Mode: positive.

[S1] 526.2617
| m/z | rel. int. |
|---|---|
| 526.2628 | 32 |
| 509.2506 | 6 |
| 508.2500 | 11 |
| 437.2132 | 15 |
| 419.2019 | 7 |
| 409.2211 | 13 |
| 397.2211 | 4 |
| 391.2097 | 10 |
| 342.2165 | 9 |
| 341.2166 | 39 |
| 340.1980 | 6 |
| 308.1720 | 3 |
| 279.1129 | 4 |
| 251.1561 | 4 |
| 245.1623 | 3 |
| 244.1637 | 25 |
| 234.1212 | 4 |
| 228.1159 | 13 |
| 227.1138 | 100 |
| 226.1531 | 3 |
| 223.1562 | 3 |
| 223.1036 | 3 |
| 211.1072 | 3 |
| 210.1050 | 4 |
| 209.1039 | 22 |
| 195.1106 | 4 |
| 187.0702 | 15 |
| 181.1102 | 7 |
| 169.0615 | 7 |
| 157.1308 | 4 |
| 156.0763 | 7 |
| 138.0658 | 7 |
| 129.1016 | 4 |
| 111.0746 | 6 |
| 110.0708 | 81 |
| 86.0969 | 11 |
[M+H]+ of C22H35N7O8; a weak lead is CC(C)CC(NC(=O)CNC(=O)C(N)CCC(=O)O)C(=O)NC(Cc1cnc[nH]1)C(=O)NC(C)C(=O)O or something close to it. Class: Polypeptides. Confidence 0.52. Elutes at 45 s.
Peak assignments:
526.2628 = C22H36N7O8+ precursor
508.2500 = C22H34N7O7+
437.2132 = C19H29N6O6+
419.2019 = C19H27N6O5+
342.2165 = C20H28N3O2+
244.1637 = C11H22N3O3+
227.1138 = C9H15N4O3+
156.0763 = C6H10N3O2+
138.0658 = C6H8N3O+
110.0708 = C5H8N3+
86.0969 = C5H12N+
Structure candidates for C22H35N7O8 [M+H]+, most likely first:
CC(C)CC(NC(=O)CNC(=O)C(N)CCC(=O)O)C(=O)NC(Cc1cnc[nH]1)C(=O)NC(C)C(=O)O: 0.24
CCC(C)C(NC(=O)CNC(=O)C(N)CCC(=O)O)C(=O)NC(Cc1cnc[nH]1)C(=O)NC(C)C(=O)O (in silico): 0.03
other: 0.73

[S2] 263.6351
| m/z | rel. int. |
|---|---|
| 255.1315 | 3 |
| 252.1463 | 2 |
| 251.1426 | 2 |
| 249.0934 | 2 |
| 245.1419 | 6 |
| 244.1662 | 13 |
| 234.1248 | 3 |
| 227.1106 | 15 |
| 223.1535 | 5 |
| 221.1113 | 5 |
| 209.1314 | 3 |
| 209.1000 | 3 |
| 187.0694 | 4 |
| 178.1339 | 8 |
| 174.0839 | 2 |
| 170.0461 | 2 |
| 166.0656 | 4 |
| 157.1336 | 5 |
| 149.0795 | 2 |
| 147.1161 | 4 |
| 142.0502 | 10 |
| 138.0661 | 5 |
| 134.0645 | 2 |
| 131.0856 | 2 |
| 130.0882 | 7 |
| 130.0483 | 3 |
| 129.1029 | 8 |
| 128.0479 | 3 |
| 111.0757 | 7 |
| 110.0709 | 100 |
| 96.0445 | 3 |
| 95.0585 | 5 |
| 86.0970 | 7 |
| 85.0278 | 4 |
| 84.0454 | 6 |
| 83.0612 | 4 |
No confident formula. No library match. Elutes at 53 s.

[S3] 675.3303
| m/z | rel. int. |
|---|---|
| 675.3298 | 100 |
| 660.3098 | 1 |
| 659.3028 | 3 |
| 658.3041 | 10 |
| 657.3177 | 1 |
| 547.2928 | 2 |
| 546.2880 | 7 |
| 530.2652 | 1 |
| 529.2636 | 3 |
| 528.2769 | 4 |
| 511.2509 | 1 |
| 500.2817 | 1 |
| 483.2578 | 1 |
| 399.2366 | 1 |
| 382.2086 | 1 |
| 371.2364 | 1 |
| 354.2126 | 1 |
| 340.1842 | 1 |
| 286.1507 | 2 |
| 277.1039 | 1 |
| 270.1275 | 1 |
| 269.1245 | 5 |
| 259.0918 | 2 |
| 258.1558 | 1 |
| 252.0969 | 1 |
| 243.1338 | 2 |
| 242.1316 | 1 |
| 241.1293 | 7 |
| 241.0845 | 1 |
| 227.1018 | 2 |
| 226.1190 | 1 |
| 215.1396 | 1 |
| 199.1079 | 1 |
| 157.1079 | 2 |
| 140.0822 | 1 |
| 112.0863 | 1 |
Ion C27H47N8O12+, likely [M+H]+ of C27H46N8O12; structure open. Class: Polypeptides. Confidence 0.88. Elutes at 39 s.
Peak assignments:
675.3298 = C27H47N8O12+ precursor
658.3041 = C27H44N7O12+
657.3177 = C27H45N8O11+
258.1558 = C10H20N5O3+
241.1293 = C10H17N4O3+
241.0845 = C15H13O3+
215.1396 = C10H19N2O3+
199.1079 = C9H15N2O3+
157.1079 = C6H13N4O+
140.0822 = C6H10N3O+
112.0863 = C5H10N3+
Structure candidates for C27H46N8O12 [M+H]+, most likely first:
CC(C)CC(NC(=O)C(CCC(=O)O)NC(=O)C(N)CCCN=C(N)N)C(=O)NC(CCC(=O)O)C(=O)NC(CCC(=O)O)C(=O)O: 0.16
CCC(C)C(NC(=O)C(CCC(=O)O)NC(=O)C(N)CCCNC(=N)N)C(=O)NC(CCC(=O)O)C(=O)NC(CCC(=O)O)C(=O)O (in silico): 0.05
other: 0.79

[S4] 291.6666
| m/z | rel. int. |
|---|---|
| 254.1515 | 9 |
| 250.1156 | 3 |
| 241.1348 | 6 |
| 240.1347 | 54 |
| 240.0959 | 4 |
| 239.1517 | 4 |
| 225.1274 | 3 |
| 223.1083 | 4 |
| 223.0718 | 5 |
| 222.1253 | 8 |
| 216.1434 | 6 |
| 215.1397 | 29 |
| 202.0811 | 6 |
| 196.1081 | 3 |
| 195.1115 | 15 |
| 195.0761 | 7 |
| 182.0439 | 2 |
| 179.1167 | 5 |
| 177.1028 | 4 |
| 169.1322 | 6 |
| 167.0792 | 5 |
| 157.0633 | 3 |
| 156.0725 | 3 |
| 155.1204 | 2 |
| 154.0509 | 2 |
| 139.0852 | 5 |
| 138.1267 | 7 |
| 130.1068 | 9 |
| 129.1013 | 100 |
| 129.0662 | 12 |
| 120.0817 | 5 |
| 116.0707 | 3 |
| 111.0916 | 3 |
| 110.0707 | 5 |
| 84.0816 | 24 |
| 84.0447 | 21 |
Small ions: 84.0816 C5H10N+, 84.0447 C4H6NO+. Often a marker: 84.0816 (lysine or pipecolate immonium), 84.0447 (glutamate or glutamine fragment); isomers are possible. No confident formula. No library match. Elutes at 50 s.

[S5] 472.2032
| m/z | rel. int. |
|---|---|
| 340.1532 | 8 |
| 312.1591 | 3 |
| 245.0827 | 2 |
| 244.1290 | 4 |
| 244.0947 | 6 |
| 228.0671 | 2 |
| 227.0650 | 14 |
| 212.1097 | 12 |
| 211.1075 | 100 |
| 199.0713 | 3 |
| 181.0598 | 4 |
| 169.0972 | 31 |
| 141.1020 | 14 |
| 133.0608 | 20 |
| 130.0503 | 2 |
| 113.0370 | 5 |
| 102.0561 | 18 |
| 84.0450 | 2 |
Tentative composition C19H30N5O9+. Confidence 0.59. Elutes at 77 s.
Peak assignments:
244.0947 = C14H14NO3+
227.0650 = C9H11N2O5+
211.1075 = C10H15N2O3+
169.0972 = C8H13N2O2+
141.1020 = C7H13N2O+
133.0608 = C4H9N2O3+
113.0370 = C9H5+

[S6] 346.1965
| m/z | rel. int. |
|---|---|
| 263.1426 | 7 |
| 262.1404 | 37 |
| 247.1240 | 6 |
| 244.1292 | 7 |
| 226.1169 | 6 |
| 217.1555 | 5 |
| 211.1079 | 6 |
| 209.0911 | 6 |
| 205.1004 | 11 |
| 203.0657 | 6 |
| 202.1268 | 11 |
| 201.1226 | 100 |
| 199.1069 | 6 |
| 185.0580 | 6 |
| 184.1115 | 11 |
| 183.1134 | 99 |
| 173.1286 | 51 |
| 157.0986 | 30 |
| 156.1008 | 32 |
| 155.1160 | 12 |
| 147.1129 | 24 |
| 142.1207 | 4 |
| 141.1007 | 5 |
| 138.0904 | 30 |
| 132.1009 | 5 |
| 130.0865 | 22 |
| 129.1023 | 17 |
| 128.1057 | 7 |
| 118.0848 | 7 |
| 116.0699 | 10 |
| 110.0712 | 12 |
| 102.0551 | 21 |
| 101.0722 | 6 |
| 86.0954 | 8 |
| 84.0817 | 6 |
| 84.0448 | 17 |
Ion C15H28N3O6+, likely [M+H]+ of C15H27N3O6; structure open. This scan alone may not settle the call. Confidence 0.79. Elutes at 53 s.
Peak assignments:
226.1169 = C10H16N3O3+
211.1079 = C10H15N2O3+
203.0657 = C7H11N2O5+
201.1226 = C9H17N2O3+
199.1069 = C9H15N2O3+
185.0580 = C12H9O2+
184.1115 = C13H14N+
183.1134 = C9H15N2O2+
173.1286 = C8H17N2O2+
156.1008 = C8H14NO2+
155.1160 = C8H15N2O+
147.1129 = C6H15N2O2+
142.1207 = C8H16NO+
141.1007 = C7H13N2O+
138.0904 = C8H12NO+
132.1009 = C6H14NO2+
130.0865 = C6H12NO2+
129.1023 = C6H13N2O+
128.1057 = C7H14NO+
118.0848 = C5H12NO2+
116.0699 = C5H10NO2+
110.0712 = C5H8N3+
102.0551 = C4H8NO2+
86.0954 = C5H12N+
84.0817 = C5H10N+
84.0448 = C4H6NO+
Structure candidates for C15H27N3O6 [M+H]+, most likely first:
Glu-Val-Val, CC(C)C(NC(=O)C(NC(=O)C(N)CCC(=O)O)C(C)C)C(=O)O: 0.34
other: 0.66

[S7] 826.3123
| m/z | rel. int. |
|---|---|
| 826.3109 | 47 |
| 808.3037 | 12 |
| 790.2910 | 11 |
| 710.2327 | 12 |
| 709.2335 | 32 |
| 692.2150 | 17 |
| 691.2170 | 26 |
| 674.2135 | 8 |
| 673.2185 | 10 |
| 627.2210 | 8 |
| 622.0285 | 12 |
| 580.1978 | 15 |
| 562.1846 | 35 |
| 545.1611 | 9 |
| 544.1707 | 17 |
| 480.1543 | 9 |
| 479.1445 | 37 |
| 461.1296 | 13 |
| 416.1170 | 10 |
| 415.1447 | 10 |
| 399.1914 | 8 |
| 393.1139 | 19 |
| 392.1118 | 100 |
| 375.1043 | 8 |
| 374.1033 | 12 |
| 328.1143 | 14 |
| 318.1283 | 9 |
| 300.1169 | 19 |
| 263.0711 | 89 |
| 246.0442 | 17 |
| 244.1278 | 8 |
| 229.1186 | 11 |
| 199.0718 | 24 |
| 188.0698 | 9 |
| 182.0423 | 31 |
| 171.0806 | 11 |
Ion C31H52N7O17S+, likely [M+H]+ of C31H51N7O17S; structure open. Confidence 0.75. Elutes at 76 s.
Peak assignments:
826.3109 = C31H52N7O17S+ precursor
808.3037 = C31H50N7O16S+
790.2910 = C31H48N7O15S+
691.2170 = C26H39N6O14S+
171.0806 = C12H11O+
Structure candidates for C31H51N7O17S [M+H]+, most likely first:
CC(C)C(NC(=O)C(CCC(=O)O)NC(=O)C(NC(=O)C(CO)NC(=O)C(CCC(=O)O)NC(=O)C(CCS(C)=O)NC(=O)C(N)CC(=O)O)C(C)O)C(=O)O (in silico): 0.10
other: 0.90

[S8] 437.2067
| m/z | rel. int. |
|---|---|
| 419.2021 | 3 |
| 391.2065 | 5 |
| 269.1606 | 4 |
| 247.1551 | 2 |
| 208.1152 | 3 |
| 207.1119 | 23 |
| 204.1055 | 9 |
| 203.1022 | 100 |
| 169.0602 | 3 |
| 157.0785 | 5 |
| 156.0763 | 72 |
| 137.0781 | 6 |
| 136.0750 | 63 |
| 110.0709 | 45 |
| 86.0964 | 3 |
Tentative composition C20H29N4O7+. This scan alone may not settle the call. Confidence 0.73. Elutes at 44 s.
Peak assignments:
207.1119 = C11H15N2O2+
203.1022 = C8H15N2O4+
156.0763 = C6H10N3O2+
136.0750 = C8H10NO+
110.0709 = C5H8N3+
Structure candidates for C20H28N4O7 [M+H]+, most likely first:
CC(N)C(=O)NC(Cc1ccc(O)cc1)C(=O)N1CCCC1C(=O)NC(CO)C(=O)O (in silico): 0.13
other: 0.87

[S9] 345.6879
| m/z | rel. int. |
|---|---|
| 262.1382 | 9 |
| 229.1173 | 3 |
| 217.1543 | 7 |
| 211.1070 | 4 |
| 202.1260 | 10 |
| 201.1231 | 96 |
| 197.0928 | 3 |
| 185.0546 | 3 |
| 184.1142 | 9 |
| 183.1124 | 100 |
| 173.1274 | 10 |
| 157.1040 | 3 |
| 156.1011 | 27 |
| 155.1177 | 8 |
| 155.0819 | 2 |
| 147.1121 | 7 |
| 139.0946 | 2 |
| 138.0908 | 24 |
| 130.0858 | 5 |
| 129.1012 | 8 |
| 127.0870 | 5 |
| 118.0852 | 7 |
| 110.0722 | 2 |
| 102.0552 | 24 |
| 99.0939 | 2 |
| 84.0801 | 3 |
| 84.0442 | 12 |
Small ions: 118.0852 C5H12NO2+, 102.0552 C4H8NO2+, 84.0442 C4H6NO+. No confident formula. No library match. Elutes at 51 s.

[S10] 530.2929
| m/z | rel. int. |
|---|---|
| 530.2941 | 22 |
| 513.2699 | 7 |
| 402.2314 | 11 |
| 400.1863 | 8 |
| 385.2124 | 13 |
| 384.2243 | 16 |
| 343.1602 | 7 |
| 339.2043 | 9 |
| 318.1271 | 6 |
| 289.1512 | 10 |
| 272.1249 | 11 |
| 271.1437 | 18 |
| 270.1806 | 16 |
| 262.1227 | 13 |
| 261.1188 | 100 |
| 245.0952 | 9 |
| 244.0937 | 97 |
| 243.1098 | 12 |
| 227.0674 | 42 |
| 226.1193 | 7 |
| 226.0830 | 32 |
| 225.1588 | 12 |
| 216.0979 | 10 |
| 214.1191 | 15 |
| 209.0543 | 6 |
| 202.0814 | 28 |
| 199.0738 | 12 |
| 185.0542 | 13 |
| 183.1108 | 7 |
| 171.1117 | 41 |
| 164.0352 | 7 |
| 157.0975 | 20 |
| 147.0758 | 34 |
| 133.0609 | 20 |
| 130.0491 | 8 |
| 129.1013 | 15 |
[M+H]+ of C22H39N7O8; a weak lead is CCC(C)C(N)C(=O)NCC(=O)NC(C(=O)NC(CC(N)=O)C(=O)NC(CCC(N)=O)C(=O)O)C(C)C or something close to it. Confidence 0.51. Elutes at 69 s.
Peak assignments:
530.2941 = C22H40N7O8+ precursor
384.2243 = C17H30N5O5+
343.1602 = C14H23N4O6+
318.1271 = C12H20N3O7+
271.1437 = C16H19N2O2+
270.1806 = C13H24N3O3+
261.1188 = C9H17N4O5+
225.1588 = C12H21N2O2+
199.0738 = C13H11O2+
185.0542 = C7H9N2O4+
183.1108 = C9H15N2O2+
171.1117 = C8H15N2O2+
157.0975 = C7H13N2O2+
147.0758 = C5H11N2O3+
133.0609 = C4H9N2O3+
130.0491 = C5H8NO3+
129.1013 = C6H13N2O+
Structure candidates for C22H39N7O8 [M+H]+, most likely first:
CCC(C)C(N)C(=O)NCC(=O)NC(C(=O)NC(CC(N)=O)C(=O)NC(CCC(N)=O)C(=O)O)C(C)C: 0.14
CC(C)CC(N)C(=O)NCC(=O)NC(C(=O)NC(CC(N)=O)C(=O)NC(CCC(N)=O)C(=O)O)C(C)C (in silico): 0.03
other: 0.83

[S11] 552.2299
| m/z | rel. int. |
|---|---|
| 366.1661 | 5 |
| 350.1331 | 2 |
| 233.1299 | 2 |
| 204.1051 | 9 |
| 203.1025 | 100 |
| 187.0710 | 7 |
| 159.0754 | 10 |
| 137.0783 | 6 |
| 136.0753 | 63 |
[M+H]+ of C24H33N5O10; a weak lead is CC(NC(=O)C(N)CC(=O)O)C(=O)NC(Cc1ccc(O)cc1)C(=O)N1CCCC1C(=O)NC(CO)C(=O)O or something close to it. Class: Polypeptides. Confidence 0.55. Elutes at 65 s.
Peak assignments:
203.1025 = C8H15N2O4+
187.0710 = C7H11N2O4+
159.0754 = C6H11N2O3+
136.0753 = C8H10NO+
Structure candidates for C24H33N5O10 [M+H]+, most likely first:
CC(NC(=O)C(N)CC(=O)O)C(=O)NC(Cc1ccc(O)cc1)C(=O)N1CCCC1C(=O)NC(CO)C(=O)O: 0.55
other: 0.45

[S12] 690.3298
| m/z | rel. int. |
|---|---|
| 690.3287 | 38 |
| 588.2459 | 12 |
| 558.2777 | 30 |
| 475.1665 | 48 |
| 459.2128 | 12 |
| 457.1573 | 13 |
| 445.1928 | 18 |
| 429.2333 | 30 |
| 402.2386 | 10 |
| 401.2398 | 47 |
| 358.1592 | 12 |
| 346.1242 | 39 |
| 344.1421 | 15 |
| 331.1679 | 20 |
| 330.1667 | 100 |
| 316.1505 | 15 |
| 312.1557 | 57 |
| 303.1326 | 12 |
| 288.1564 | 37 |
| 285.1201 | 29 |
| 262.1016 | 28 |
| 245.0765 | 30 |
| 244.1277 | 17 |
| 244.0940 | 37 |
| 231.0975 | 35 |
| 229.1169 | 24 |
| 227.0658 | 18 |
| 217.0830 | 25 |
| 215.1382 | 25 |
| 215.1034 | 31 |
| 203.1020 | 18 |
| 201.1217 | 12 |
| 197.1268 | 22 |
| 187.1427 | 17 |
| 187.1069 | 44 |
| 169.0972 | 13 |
Ion C28H48N7O13+, likely [M+H]+ of C28H47N7O13; structure open. Confidence 0.81. Elutes at 69 s.
Peak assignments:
690.3287 = C28H48N7O13+ precursor
588.2459 = C24H38N5O12+
475.1665 = C18H27N4O11+
459.2128 = C17H35N2O12+
457.1573 = C18H25N4O10+
215.1382 = C10H19N2O3+
201.1217 = C9H17N2O3+
197.1268 = C10H17N2O2+
187.1427 = C9H19N2O2+
187.1069 = C8H15N2O3+
169.0972 = C8H13N2O2+

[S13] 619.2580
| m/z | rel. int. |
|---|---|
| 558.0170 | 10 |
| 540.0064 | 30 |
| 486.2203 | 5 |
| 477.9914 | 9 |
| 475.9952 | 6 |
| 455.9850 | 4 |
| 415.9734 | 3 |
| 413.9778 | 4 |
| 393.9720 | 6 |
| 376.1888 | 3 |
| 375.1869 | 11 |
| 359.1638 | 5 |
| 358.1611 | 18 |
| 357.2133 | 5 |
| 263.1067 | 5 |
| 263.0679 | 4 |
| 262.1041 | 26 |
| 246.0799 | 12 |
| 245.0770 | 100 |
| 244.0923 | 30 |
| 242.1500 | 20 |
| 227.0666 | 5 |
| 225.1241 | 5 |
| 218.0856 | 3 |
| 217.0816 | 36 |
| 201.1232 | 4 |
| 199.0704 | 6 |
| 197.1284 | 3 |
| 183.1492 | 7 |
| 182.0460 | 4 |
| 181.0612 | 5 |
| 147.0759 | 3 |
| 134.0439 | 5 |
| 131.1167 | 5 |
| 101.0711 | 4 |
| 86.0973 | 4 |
Ion C24H39N6O13+, likely [M+H]+ of C24H38N6O13; structure open. Confidence 0.81. Elutes at 54 s.
Peak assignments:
244.0923 = C9H14N3O5+
183.1492 = C10H19N2O+
181.0612 = C8H9N2O3+
134.0439 = C4H8NO4+
131.1167 = C6H15N2O+
86.0973 = C5H12N+

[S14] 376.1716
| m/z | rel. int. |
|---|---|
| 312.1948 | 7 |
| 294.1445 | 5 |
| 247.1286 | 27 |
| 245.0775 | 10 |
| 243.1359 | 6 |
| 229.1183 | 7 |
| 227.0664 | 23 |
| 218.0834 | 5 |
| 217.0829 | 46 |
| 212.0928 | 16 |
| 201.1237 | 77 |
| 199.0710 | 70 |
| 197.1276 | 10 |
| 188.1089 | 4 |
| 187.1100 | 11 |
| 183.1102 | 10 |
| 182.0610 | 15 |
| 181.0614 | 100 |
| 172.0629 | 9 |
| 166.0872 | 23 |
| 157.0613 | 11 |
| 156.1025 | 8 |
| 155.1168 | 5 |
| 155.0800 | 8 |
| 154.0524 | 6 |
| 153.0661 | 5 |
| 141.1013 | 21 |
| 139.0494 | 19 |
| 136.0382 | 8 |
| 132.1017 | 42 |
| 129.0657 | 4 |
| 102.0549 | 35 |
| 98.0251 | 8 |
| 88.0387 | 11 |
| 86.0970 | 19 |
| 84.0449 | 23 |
[M+H]+ of C15H25N3O8; a weak lead is Glu-Asp-Leu, CC(C)CC(NC(=O)C(CC(=O)O)NC(=O)C(N)CCC(=O)O)C(=O)O or something close to it. Class: Polypeptides. Confidence 0.50. Elutes at 55 s.
Peak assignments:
294.1445 = C14H20N3O4+
247.1286 = C10H19N2O5+
229.1183 = C10H17N2O4+
227.0664 = C9H11N2O5+
201.1237 = C9H17N2O3+
199.0710 = C8H11N2O4+
197.1276 = C10H17N2O2+
187.1100 = C13H15O+
181.0614 = C8H9N2O3+
157.0613 = C6H9N2O3+
156.1025 = C8H14NO2+
155.1168 = C8H15N2O+
155.0800 = C7H11N2O2+
153.0661 = C7H9N2O2+
141.1013 = C7H13N2O+
139.0494 = C6H7N2O2+
136.0382 = C7H6NO2+
132.1017 = C6H14NO2+
129.0657 = C5H9N2O2+
102.0549 = C4H8NO2+
88.0387 = C3H6NO2+
86.0970 = C5H12N+
84.0449 = C4H6NO+
Structure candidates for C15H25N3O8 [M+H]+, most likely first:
Glu-Asp-Leu, CC(C)CC(NC(=O)C(CC(=O)O)NC(=O)C(N)CCC(=O)O)C(=O)O: 0.18
Glu-Asp-Ile, CCC(C)C(NC(=O)C(CC(=O)O)NC(=O)C(N)CCC(=O)O)C(=O)O: 0.08
other: 0.74

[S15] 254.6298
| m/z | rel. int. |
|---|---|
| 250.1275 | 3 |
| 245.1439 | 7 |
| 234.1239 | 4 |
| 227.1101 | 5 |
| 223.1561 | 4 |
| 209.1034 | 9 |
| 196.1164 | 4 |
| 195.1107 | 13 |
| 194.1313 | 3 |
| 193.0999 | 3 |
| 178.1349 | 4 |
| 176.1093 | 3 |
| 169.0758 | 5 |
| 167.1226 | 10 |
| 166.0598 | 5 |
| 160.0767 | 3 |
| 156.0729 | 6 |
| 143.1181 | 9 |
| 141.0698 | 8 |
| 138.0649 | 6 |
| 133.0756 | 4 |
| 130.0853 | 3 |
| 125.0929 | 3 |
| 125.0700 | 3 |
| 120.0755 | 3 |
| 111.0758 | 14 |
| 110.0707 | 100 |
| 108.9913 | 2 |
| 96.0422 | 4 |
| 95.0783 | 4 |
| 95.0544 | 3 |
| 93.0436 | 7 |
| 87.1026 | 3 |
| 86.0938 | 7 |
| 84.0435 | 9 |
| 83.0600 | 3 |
No confident formula. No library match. Elutes at 43 s.

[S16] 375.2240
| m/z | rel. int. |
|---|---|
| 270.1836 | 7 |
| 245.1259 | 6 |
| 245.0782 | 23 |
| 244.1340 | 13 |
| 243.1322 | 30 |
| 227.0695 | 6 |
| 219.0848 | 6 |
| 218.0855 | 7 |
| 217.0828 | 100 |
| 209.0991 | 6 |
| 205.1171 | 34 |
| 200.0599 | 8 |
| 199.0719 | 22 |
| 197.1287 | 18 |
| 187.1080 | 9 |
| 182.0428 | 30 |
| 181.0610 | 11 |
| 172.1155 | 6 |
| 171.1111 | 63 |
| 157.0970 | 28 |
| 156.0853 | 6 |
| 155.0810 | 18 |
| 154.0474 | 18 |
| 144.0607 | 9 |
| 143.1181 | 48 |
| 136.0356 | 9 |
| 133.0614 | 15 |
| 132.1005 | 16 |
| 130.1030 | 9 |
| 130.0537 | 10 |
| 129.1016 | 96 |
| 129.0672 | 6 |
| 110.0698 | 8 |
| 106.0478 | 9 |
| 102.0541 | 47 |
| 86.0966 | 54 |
Ion C16H31N4O6+, likely [M+H]+ of C16H30N4O6; structure open. Confidence 0.79. Elutes at 67 s.
Peak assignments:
245.1259 = C14H17N2O2+
243.1322 = C11H19N2O4+
205.1171 = C8H17N2O4+
199.0719 = C8H11N2O4+
197.1287 = C10H17N2O2+
187.1080 = C8H15N2O3+
182.0428 = C8H8NO4+
181.0610 = C8H9N2O3+
171.1111 = C8H15N2O2+
157.0970 = C7H13N2O2+
155.0810 = C7H11N2O2+
143.1181 = C7H15N2O+
133.0614 = C4H9N2O3+
132.1005 = C6H14NO2+
129.1016 = C6H13N2O+
110.0698 = C5H8N3+
102.0541 = C4H8NO2+
86.0966 = C5H12N+

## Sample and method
Organism or sample type: Staphylococcus aureus
Mass spectrometer: impact
Medium: CA-MHB
Time: 4.0 h
Method: positive polarity, MS2
Strain: TCH1516
Dataset: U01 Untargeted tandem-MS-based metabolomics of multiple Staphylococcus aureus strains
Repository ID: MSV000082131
